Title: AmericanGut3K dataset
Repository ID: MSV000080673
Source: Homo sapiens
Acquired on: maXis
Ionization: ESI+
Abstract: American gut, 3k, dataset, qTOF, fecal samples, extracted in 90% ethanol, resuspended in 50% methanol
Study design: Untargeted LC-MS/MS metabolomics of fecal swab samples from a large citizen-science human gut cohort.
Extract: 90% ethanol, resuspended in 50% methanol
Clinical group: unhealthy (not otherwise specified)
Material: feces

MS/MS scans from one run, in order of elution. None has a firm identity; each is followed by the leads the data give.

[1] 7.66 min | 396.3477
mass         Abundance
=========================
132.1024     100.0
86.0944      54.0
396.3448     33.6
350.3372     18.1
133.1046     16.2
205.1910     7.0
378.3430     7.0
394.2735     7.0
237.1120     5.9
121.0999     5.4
Tentatively the lipid FA 18:1 amide of leucine (C24H45NO3, [M+H]+). A better scan would help confirm this.
Peaks: 396.3448: precursor | 132.1024: C6H14NO2+ | 121.0999: C9H13+

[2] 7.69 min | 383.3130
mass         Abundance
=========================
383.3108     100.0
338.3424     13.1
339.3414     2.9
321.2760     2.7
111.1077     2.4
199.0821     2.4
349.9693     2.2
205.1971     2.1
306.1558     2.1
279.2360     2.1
Ion formula probably C21H44NaO4+. This ion alone may not settle the call.

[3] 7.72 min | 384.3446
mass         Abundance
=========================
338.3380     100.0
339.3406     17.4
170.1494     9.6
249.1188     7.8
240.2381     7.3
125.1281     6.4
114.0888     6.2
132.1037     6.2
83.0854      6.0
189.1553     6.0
The ion is C23H46NO3+. A better scan would help confirm this.

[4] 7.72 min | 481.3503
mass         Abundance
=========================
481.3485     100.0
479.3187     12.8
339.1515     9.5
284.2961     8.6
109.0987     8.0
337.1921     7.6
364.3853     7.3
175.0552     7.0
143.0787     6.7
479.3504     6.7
Ion formula probably C26H50NaO6+. This ion alone may not settle the call.

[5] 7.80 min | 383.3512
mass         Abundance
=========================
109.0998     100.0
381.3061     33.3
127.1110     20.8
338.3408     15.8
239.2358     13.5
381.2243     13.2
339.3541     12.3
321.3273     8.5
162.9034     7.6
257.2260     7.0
Ion formula probably C24H47O3+.

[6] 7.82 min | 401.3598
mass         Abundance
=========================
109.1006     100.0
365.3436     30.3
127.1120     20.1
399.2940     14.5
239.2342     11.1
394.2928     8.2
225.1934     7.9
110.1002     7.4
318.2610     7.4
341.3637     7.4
Ion formula probably C24H49O4+. This ion alone may not settle the call.
Peaks: 127.1120: C8H15O+ | 109.1006: C8H13+

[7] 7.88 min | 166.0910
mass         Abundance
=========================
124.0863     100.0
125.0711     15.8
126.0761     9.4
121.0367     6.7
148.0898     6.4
Formula: undetermined. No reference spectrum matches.

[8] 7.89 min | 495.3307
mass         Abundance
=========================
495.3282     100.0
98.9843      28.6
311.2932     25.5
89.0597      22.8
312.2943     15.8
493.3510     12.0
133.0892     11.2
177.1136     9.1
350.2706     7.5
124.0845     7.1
Ion formula probably C28H47O7+. A better scan would help confirm this.

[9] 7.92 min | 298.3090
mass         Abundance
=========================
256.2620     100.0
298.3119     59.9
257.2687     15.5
C19H40NO+; most likely C19H39NO as [M+H]+. No structure assigned. A better scan would help confirm this.
Peaks: 298.3119: precursor | 256.2620: C16H34NO+
Structure candidates for C19H39NO [M+H]+, most likely first: Hexadecanoic acid propylamide, CCCCCCCCCCCCCCCC(=O)NCCC: 0.24 | Palmitoylisopropylamide, CCCCCCCCCCCCCCCC(=O)NC(C)C: 0.05 | not listed: 0.71

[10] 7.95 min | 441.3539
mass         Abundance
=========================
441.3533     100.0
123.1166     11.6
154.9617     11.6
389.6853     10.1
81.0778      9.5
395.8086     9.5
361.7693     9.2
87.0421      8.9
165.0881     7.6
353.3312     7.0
Ion formula probably C24H50NaO5+. This ion alone may not settle the call.

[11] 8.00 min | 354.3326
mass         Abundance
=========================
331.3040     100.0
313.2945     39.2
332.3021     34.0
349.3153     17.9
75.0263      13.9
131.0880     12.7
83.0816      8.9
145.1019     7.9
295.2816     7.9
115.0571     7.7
Small ions: 145.1019 C11H13+. Formula: undetermined. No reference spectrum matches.

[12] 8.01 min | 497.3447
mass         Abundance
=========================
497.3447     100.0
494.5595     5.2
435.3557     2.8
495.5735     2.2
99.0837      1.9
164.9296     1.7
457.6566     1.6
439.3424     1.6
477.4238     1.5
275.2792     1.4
Ion formula probably C28H49O7+. A better scan would help confirm this.

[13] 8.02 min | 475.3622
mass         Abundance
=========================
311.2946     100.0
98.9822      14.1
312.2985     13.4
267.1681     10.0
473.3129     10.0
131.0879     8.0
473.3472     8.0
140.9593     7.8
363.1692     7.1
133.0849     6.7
[M+H]+ of C26H50O7; a weak lead is 2-[2-[2-(2-octadecanoyloxyethoxy)ethoxy]ethoxy]acetic acid, CCCCCCCCCCCCCCCCCC(=O)OCCOCCOCCOCC(=O)O or something close to it.
Peaks: 311.2946: C20H39O2+
Structure candidates for C26H50O7 [M+H]+, most likely first: 2-[2-[2-(2-octadecanoyloxyethoxy)ethoxy]ethoxy]acetic acid, CCCCCCCCCCCCCCCCCC(=O)OCCOCCOCCOCC(=O)O: 0.61 | not listed: 0.39

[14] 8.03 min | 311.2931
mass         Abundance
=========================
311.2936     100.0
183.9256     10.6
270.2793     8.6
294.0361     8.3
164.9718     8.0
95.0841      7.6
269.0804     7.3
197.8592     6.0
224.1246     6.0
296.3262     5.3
The ion is C20H39O2+. A better scan would help confirm this.

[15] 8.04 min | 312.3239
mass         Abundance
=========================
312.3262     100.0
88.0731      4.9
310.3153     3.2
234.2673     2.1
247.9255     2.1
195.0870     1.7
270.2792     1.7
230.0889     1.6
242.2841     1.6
The ion is C20H42NO+. A better scan would help confirm this.

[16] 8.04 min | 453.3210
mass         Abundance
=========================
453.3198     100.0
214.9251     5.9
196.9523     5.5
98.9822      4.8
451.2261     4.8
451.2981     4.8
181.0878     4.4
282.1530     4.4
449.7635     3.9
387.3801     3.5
Ion formula probably C24H46NaO6+. A better scan would help confirm this.

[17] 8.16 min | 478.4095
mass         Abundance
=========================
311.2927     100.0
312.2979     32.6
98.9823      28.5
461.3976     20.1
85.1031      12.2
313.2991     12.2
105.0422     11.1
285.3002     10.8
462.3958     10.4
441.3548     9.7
Ion formula probably C26H56NO6+. Much of the strong signal is not assigned to this ion.

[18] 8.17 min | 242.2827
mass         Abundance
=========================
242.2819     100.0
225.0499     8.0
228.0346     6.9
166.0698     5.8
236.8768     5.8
Ion formula probably C16H36N+. A better scan would help confirm this.

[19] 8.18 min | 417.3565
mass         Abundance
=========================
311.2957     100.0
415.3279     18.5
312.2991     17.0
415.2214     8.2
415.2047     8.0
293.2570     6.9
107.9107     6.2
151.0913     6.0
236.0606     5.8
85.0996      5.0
C24H49O5+; most likely C24H48O5 as [M+H]+. No structure assigned. A better scan would help confirm this.
Peaks: 311.2957: C20H39O2+
Structure candidates for C24H48O5 [M+H]+, most likely first: 2-[2-(2-hydroxyethoxy)ethoxy]ethyl 16-methylheptadecanoate, CC(C)CCCCCCCCCCCCCCC(=O)OCCOCCOCCO: 0.25 | 2-[2-(2-hydroxyethoxy)ethoxy]ethyl octadecanoate, CCCCCCCCCCCCCCCCCC(=O)OCCOCCOCCO: 0.14 | 2-[2-(2-hydroxyethoxy)ethoxy]ethyl 2-octyldecanoate, CCCCCCCCC(CCCCCCCC)C(=O)OCCOCCOCCO: 0.04 | CCCCCCCCCCCC1(CCCCCCOCC(CO)OC)OCCO1: 0.03 | 3-[6-(3-decyl-1,4-dioxan-2-yl)hexoxy]-2-methoxypropan-1-ol, CCCCCCCCCCC1OCCOC1CCCCCCOCC(CO)OC: 0.03 | not listed: 0.51

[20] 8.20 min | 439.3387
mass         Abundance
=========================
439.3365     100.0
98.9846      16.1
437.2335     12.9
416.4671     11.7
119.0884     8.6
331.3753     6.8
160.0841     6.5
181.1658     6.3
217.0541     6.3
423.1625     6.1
Ion formula probably C24H48NaO5+. This ion alone may not settle the call.

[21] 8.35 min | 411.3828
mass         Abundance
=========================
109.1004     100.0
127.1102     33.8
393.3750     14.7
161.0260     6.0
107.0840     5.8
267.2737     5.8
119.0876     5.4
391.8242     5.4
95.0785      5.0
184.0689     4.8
C26H51O3+; most likely C26H50O3 as [M+H]+. No structure assigned. A better scan would help confirm this.
Peaks: 109.1004: C8H13+

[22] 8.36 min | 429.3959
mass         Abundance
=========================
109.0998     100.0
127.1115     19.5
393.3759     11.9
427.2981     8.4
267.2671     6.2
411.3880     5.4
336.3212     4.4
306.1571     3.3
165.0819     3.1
Ion formula probably C26H53O4+. A better scan would help confirm this.

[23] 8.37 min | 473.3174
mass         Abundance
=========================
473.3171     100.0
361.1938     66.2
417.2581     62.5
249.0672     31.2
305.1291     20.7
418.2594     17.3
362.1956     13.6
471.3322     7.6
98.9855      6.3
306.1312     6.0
Ion formula probably C31H41N2O2+. A better scan would help confirm this.

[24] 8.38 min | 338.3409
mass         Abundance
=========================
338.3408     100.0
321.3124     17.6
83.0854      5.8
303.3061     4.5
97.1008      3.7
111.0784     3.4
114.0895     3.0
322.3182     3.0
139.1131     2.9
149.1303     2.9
The ion is C22H44NO+. A better scan would help confirm this.

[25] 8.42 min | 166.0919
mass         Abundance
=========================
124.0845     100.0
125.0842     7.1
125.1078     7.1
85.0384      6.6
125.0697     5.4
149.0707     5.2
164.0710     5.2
Formula: undetermined. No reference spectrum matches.

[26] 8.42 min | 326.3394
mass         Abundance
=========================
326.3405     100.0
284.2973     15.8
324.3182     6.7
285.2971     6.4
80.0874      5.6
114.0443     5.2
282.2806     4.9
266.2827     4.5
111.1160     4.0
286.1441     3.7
The ion is C21H44NO+. A better scan would help confirm this.

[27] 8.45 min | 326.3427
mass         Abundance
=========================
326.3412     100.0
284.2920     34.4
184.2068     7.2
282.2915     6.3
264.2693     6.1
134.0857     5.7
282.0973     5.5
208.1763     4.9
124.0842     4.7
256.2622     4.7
Ion formula probably C21H44NO+.

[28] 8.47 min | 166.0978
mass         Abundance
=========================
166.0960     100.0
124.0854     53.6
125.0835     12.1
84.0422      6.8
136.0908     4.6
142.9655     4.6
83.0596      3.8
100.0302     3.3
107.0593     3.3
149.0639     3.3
Ion formula probably C8H12N3O+. A better scan would help confirm this.

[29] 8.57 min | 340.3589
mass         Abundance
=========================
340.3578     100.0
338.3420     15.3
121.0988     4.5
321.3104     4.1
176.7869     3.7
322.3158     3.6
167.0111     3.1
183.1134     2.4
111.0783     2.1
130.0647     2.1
The ion is C22H46NO+. A better scan would help confirm this.

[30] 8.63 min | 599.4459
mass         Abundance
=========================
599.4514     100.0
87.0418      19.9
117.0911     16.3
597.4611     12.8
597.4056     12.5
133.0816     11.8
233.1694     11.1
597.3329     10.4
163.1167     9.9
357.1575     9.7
Ion formula probably C32H64NaO8+. A better scan would help confirm this.
